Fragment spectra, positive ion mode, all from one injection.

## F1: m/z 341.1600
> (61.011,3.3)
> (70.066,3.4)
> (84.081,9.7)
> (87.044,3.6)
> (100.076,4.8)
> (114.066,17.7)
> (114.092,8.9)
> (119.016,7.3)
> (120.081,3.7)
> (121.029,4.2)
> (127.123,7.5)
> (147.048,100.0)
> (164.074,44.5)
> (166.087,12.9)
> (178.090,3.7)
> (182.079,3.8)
Fragments with one fitting formula: 127.123 C7H15N2+, 84.081 C5H10N+. Formula: undetermined. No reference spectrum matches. Eluted at 0.6 min.

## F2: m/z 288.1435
> (60.081,13.6) [C3H10N+]
> (81.070,3.8)
> (84.045,7.0) [C4H6NO+]
> (85.029,100.0) [C4H5O2+]
> (95.086,5.3) [C7H11+]
> (99.081,7.2) [C6H11O+]
> (101.071,4.0)
> (109.029,26.3) [C6H5O2+]
> (123.081,5.9) [C8H11O+]
> (127.039,37.9) [C6H7O3+]
> (129.066,5.0)
> (130.050,16.2) [C5H8NO3+]
> (141.091,4.1) [C8H13O2+]
> (144.102,5.3) [C7H14NO2+]
> (145.050,3.2)
> (147.077,7.0)
> (229.071,20.3) [C10H13O6+ loss of C3H9N]
> (288.144,61.6) [C13H22NO6+ (precursor)]
Ion C13H22NO6+, likely [M+H]+ of C13H21NO6; structure open. (p = 0.72). Eluted at 0.6 min.

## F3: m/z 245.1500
> (70.066,4.3) [C4H8N+]
> (84.081,18.0) [C5H10N+]
> (86.060,9.7) [C4H8NO+]
> (86.097,56.2) [C5H12N+]
> (130.086,6.1) [C6H12NO2+]
> (132.066,100.0) [C5H10NO3+]
> (140.107,17.2) [C8H14NO+]
> (142.032,4.6)
> (245.150,10.9) [C11H21N2O4+ (precursor)]
[M+H]+ of C11H20N2O4; a weak lead is CC(C)CC(N)C(=O)N1CC(O)CC1C(=O)O or something close to it. Class: Carboxylic acids and derivatives. (p = 0.67). Eluted at 0.7 min.
Ranked candidates for C11H20N2O4 [M+H]+: CC(C)CC(N)C(=O)N1CC(O)CC1C(=O)O (67%); isoleucyl-hydroxyproline, CCC(C)C(N)C(=O)N1CC(O)CC1C(=O)O (13%); none of these (20%)

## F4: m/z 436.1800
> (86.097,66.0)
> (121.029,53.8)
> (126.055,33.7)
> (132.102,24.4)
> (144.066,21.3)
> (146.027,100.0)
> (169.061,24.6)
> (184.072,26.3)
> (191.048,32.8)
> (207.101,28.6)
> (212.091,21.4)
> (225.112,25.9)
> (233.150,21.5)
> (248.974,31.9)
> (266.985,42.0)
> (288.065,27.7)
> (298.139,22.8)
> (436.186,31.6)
Fragments with one fitting formula: 144.066 C6H10NO3+, 86.097 C5H12N+. Formula: undetermined. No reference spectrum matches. Eluted at 0.8 min.

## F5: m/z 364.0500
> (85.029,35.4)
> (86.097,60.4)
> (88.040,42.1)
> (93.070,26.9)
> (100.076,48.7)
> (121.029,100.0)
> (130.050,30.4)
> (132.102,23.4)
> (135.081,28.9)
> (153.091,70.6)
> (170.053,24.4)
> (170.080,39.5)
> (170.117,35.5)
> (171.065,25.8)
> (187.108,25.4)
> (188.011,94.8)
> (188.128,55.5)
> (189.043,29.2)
Fragments with one fitting formula: 130.050 C5H8NO3+, 93.070 C7H9+, 88.040 C3H6NO2+, 86.097 C5H12N+, 85.029 C4H5O2+. Formula: undetermined. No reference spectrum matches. Eluted at 0.8 min.

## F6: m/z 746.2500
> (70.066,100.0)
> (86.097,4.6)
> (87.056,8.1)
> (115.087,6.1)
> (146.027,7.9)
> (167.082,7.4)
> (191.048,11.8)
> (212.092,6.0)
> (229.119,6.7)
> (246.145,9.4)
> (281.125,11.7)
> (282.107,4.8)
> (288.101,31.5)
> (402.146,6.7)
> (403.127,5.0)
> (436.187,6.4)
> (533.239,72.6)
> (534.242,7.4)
Fragments with one fitting formula: 115.087 C5H11N2O+, 87.056 C3H7N2O+, 70.066 C4H8N+. Formula: undetermined. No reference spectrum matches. Eluted at 1.0 min.

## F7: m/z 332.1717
> (60.081,14.8) [C3H10N+]
> (72.081,26.5) [C4H10N+]
> (85.029,30.3) [C4H5O2+]
> (86.097,6.6) [C5H12N+]
> (111.044,22.5) [C6H7O2+]
> (129.055,42.7) [C6H9O3+]
> (135.044,6.5) [C8H7O2+]
> (141.012,52.7)
> (144.102,6.0) [C7H14NO2+]
> (156.102,20.4) [C8H14NO2+]
> (169.007,77.7)
> (171.065,17.4) [C8H11O4+]
> (187.108,49.0)
> (201.033,50.1)
> (213.076,53.1) [C10H13O5+]
> (215.103,8.2)
> (255.086,17.0) [C12H15O6+ loss of C3H11NO]
> (332.171,100.0) [C15H26NO7+ (precursor)]
Tentative composition C15H26NO7+. (p = 0.51). Eluted at 1.2 min.

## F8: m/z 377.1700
> (137.060,16.1) [C8H9O2+]
> (141.018,4.2) [C6H5O4+]
> (146.060,17.9) [C9H8NO+]
> (159.092,3.1)
> (165.091,3.8)
> (183.065,4.4) [C9H11O4+]
> (188.071,100.0) [C11H10NO2+]
> (189.074,5.1)
> (205.097,29.0) [C11H13N2O2+]
> (217.039,6.1)
> (217.082,3.2)
Tentative composition C19H25N2O6+. Class: Carboxylic acids and derivatives. (p = 0.59). Eluted at 1.2 min.

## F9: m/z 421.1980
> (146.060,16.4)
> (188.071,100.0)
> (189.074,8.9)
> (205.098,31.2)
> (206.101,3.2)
Formula: undetermined. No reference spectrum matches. Eluted at 1.3 min.

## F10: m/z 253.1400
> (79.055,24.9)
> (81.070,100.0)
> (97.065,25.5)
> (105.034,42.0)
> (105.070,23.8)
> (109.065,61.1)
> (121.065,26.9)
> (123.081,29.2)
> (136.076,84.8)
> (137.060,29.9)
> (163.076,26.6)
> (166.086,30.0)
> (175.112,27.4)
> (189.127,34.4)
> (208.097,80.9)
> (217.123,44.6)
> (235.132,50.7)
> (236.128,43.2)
Fragments with one fitting formula: 81.070 C6H9+. Formula: undetermined. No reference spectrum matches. Eluted at 1.4 min.

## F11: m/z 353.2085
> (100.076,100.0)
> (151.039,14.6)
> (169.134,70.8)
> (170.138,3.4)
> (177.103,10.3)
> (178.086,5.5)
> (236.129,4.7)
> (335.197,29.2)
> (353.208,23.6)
Formula candidates: C18H29N2O5+ (score 0.81, explains 91%). Top candidate: [M+H]+ of C18H28N2O5. Assuming C18H29N2O5+: assigned ions: 335.197 C18H27N2O4+, 236.129 C13H18NO3+, 178.086 C10H12NO2+, 177.103 C10H13N2O+, 169.134 C9H17N2O+, 151.039 C8H7O3+, 100.076 C5H10NO+. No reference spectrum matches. Eluted at 1.4 min.

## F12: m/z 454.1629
> (84.045,4.5) [C4H6NO+]
> (91.054,3.4)
> (129.066,6.1) [C5H9N2O2+]
> (130.050,39.0) [C5H8NO3+]
> (136.076,5.6) [C8H10NO+]
> (147.077,5.2) [C5H11N2O3+]
> (162.055,18.9) [C9H8NO2+]
> (190.050,100.0)
> (191.053,4.0)
> (248.092,3.9)
> (265.118,10.2) [C13H17N2O4+]
Tentative composition C18H29N3NaO7S+. This ion alone may not settle the call. (p = 0.76). Eluted at 1.4 min.

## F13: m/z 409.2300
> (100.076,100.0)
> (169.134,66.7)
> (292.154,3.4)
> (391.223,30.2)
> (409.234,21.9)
Formula candidates: C19H34N2NaO6+ (score 0.22, explains 91%). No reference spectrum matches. Eluted at 1.5 min.

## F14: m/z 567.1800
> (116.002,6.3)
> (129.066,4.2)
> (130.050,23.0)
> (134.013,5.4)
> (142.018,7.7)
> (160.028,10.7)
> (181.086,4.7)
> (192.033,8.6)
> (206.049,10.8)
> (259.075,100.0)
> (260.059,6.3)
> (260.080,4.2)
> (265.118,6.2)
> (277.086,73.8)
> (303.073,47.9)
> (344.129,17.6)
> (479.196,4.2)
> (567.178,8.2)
Fragments with one fitting formula: 130.050 C5H8NO3+. Formula candidates: C18H36N2O16P+ (score 0.10, explains 100%). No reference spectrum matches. Eluted at 1.5 min.

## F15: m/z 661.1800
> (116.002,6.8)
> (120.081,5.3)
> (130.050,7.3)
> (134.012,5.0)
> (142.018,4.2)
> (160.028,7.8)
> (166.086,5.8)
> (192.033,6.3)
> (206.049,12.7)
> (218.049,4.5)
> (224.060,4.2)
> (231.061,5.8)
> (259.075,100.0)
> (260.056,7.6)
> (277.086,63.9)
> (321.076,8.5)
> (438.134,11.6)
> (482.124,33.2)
Fragments with one fitting formula: 130.050 C5H8NO3+, 120.081 C8H10N+. Formula: undetermined. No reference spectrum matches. Eluted at 1.5 min.

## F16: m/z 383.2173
> (84.081,100.0) [C5H10N+]
> (100.076,94.5) [C5H10NO+]
> (118.061,6.3)
> (127.123,80.7) [C7H15N2+]
> (169.134,59.7) [C9H17N2O+]
> (284.149,5.3) [C14H22NO5+ loss of C5H9NO]
> (383.218,35.2) [C19H31N2O6+ (precursor)]
Tentative composition C19H31N2O6+. (p = 0.65). Eluted at 1.6 min.

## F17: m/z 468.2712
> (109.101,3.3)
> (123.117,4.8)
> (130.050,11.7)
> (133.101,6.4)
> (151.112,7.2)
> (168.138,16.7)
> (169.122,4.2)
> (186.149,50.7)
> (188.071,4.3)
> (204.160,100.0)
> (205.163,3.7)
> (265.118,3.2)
Fragments with one fitting formula: 130.050 C5H8NO3+. Formula candidates: C23H38N3O7+ (score 0.17, explains 94%). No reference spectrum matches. Eluted at 1.6 min.

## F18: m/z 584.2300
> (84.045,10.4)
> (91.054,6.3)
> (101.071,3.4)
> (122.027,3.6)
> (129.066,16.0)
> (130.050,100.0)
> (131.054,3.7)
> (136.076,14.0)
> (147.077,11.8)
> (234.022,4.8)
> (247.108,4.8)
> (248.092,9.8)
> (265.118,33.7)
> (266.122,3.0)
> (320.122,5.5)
Fragments with one fitting formula: 130.050 C5H8NO3+, 91.054 C7H7+, 84.045 C4H6NO+. Formula: undetermined. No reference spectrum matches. Eluted at 1.7 min.

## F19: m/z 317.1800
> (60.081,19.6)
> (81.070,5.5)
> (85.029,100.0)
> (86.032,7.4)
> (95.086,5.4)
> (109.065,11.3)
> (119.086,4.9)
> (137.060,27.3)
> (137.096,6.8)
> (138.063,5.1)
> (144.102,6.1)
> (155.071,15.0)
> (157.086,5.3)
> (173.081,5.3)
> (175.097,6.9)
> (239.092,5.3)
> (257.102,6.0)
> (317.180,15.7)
Tentatively the lipid CAR 8:2;O2 (C15H25NO6, [M+H]+). What was isolated is the M+1 isotope of that ion. (p = 0.66). Eluted at 1.7 min.

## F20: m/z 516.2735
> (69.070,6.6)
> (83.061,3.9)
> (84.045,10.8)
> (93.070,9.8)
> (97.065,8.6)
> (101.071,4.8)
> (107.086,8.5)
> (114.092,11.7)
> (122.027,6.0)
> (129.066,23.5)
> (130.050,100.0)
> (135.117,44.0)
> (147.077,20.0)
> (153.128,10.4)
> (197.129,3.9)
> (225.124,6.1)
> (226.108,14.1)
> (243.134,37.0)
Fragments with one fitting formula: 135.117 C10H15+, 130.050 C5H8NO3+, 129.066 C5H9N2O2+, 107.086 C8H11+, 93.070 C7H9+, 84.045 C4H6NO+, 69.070 C5H9+. Formula: undetermined. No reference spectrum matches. Eluted at 1.8 min.

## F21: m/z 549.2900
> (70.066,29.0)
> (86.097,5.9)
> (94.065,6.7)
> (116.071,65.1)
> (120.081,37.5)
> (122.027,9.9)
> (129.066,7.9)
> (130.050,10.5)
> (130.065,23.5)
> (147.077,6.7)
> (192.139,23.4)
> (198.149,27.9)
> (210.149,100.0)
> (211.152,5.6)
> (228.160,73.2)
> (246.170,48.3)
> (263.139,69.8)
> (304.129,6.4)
Fragments with one fitting formula: 147.077 C5H11N2O3+, 130.065 C9H8N+, 130.050 C5H8NO3+, 129.066 C5H9N2O2+, 120.081 C8H10N+, 116.071 C5H10NO2+, 94.065 C6H8N+, 86.097 C5H12N+, 70.066 C4H8N+. Formula: undetermined. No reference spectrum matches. Eluted at 2.0 min.

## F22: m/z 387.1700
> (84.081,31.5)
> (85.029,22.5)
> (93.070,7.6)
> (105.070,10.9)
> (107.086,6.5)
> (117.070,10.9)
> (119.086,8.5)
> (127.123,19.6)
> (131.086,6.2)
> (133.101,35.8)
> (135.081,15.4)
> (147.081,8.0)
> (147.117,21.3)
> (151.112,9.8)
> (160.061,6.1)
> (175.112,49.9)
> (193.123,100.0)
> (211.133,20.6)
Fragments with one fitting formula: 147.117 C11H15+, 131.086 C10H11+, 127.123 C7H15N2+, 119.086 C9H11+, 117.070 C9H9+, 107.086 C8H11+, 105.070 C8H9+, 93.070 C7H9+, 85.029 C4H5O2+, 84.081 C5H10N+. Formula candidates: C24H23N2O3+ (score 0.37, explains 97%). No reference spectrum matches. Eluted at 2.1 min.

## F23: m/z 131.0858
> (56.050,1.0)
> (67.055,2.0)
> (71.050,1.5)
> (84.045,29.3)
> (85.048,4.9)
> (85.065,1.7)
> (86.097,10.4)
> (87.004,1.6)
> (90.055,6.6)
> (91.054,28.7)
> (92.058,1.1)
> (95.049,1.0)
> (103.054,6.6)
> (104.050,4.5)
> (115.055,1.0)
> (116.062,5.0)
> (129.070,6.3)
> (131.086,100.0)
Precursor loses C2H4 to 103.054. Fragments with one fitting formula: 129.070 C10H9+, 103.054 C8H7+, 91.054 C7H7+. Formula: undetermined. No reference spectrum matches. Eluted at 2.1 min.

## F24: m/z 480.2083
> (85.029,27.6) [C4H5O2+]
> (99.044,22.1) [C5H7O2+]
> (120.081,20.3)
> (125.096,20.0) [C8H13O+]
> (127.039,29.7) [C6H7O3+]
> (139.112,17.3) [C9H15O+]
> (141.091,51.0) [C8H13O2+]
> (143.107,61.9) [C8H15O2+]
> (169.122,26.3) [C10H17O2+]
> (175.076,39.2) [C11H11O2+]
> (193.086,100.0) [C11H13O3+]
> (205.123,25.0) [C13H17O2+]
> (209.118,30.5) [C12H17O3+]
> (223.133,33.7) [C13H19O3+]
> (233.118,40.7) [C14H17O3+]
> (251.128,89.2) [C14H19O4+]
> (269.139,28.5) [C14H21O5+]
> (369.119,24.7) [C17H21O9+]
Tentative composition C20H34NO12+. (p = 0.83). Eluted at 2.2 min.

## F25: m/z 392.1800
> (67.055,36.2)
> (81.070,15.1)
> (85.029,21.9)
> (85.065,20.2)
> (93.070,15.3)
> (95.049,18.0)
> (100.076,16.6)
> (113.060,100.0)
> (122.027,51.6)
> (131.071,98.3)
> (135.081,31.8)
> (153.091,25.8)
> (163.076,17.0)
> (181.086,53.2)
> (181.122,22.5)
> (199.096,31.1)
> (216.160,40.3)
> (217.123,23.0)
Fragments with one fitting formula: 93.070 C7H9+, 85.029 C4H5O2+, 81.070 C6H9+, 67.055 C5H7+. Formula: undetermined. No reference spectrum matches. Eluted at 2.2 min.

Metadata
Sample origin: Homo sapiens
Mass spectrometer: Q Exactive
This injection: clinical group: healthy; extract: methanol; material: urine; method: C18 positive ESI, Q Exactive
Project: Amerindians UrbanizationGradient
Keywords: feces, urine, skin, urban
